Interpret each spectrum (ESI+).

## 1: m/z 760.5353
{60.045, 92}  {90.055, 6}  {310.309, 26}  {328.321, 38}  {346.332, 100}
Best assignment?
By mass alone: 90.055 C3H8NO2+, 60.045 C2H6NO+. Formula: undetermined. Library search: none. Eluted at 608 s.

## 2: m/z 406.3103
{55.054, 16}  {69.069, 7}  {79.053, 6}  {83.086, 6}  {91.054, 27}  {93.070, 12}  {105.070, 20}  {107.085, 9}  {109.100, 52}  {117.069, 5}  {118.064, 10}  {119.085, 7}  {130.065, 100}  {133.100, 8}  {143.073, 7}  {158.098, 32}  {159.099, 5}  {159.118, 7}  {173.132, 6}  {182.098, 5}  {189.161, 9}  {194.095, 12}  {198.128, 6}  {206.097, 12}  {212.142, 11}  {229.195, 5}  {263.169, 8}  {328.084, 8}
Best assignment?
Best ion formula, uncertain: C28H40NO+. Eluted at 730 s.
Fragment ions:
55.054 C4H7+
69.069 C5H9+
79.053 C6H7+
83.086 C6H11+
91.054 C7H7+
93.070 C7H9+
105.070 C8H9+
107.085 C8H11+
109.100 C8H13+
117.069 C9H9+
118.064 C8H8N+
119.085 C9H11+
130.065 C9H8N+
133.100 C10H13+
173.132 C13H17+
194.095 C14H12N+
198.128 C14H16N+
206.097 C15H12N+
212.142 C15H18N+
229.195 C17H25+
Structure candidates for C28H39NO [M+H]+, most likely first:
CC(C)=CCCC1(C)C2=C(CCC1O)C(C)(Cc1c[nH]c3ccccc13)C(C)CC2 10%
Nominine, C=C1CCC2(C)C(C)CCC(O)C2(CCC=C(C)C)C1Cc1c[nH]c2ccccc12 9%
Petromindole, CC12CCC3C(C)(CCC4C(C)(C)C(O)CCC43C)C1Cc1c[nH]c3cccc2c13 8%
none of these 73%

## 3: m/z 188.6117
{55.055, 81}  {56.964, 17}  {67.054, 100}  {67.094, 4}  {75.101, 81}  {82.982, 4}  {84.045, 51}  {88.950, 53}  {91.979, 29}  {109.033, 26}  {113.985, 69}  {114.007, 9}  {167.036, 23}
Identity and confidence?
Formula: undetermined. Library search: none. Eluted at 696 s.

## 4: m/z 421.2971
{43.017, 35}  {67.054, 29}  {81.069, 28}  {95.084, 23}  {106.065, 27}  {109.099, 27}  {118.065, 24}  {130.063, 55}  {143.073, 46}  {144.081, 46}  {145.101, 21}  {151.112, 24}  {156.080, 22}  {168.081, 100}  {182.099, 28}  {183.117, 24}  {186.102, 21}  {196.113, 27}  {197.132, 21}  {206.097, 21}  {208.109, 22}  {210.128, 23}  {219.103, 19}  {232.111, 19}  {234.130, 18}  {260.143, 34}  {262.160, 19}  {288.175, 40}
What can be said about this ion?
By mass alone: 145.101 C11H13+, 144.081 C10H10N+, 118.065 C8H8N+, 106.065 C7H8N+, 67.054 C5H7+, 43.017 C2H3O+. Formula: undetermined. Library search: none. Eluted at 672 s.

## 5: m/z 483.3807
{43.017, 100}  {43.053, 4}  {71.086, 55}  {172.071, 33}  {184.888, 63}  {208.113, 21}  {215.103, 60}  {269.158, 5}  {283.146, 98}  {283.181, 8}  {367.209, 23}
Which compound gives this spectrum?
By mass alone: 71.086 C5H11+, 43.017 C2H3O+. Formula: undetermined. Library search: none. Eluted at 769 s.

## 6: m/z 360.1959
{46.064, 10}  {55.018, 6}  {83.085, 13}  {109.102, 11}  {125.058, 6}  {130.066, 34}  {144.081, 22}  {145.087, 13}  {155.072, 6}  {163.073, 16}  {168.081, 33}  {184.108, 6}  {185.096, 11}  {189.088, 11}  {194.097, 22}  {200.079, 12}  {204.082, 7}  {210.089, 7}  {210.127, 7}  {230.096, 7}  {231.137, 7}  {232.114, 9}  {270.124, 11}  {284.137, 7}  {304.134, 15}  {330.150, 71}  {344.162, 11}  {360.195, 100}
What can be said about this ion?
Losses from the precursor: C4H8 to 304.134. By mass alone: 144.081 C10H10N+, 130.066 C9H8N+, 109.102 C8H13+, 83.085 C6H11+, 55.018 C3H3O+, 46.064 C2H8N+. Commonly read as 130.066 (indole methylene), though other structures fit. Formula: undetermined. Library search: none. Eluted at 768 s.

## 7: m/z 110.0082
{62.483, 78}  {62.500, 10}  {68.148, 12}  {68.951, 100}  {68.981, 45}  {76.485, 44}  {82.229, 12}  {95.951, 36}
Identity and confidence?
Reads as inorganic or metal-containing ion. Eluted at 585 s.

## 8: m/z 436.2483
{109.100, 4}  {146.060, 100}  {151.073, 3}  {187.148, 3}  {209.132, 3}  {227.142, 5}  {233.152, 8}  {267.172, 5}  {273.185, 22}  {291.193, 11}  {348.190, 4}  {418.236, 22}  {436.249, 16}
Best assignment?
Best ion formula, uncertain: C27H34NO4+. Eluted at 749 s.
Fragment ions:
146.060 C9H8NO+
227.142 C16H19O+
233.152 C15H21O2+
267.172 C19H23O+
273.185 C18H25O2+
291.193 C18H27O3+
418.236 C27H32NO3+ loss of H2O
436.249 precursor

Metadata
Organism: Aspergillus section Flavi
Instrument: Agilent Quadrupole Time-of-Flight LC/MS
Run details: medium: Czapek yeast agar (CYA); extract: isopropanol:ethyl acetate (1:3) with 1% formic acid; time: 7 days; material: agar culture plugs
Data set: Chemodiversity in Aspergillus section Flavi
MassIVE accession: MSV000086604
